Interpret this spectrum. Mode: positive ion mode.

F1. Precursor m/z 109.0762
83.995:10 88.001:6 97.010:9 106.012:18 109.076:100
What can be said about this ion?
Composition C6H9N2+; not identified further. A better scan would help confirm this. RT = 508 s

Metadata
Organism or sample type: Escherichia coli
Instrument: maXis 4G
Preparation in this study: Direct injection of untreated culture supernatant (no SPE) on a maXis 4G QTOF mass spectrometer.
Setting: American Gut bloom isolates
Extract: untreated, no SPE
Material: culture supernatant
Method: direct injection, maXis 4G
Project: AMG Bloom Attack untreated supernatant
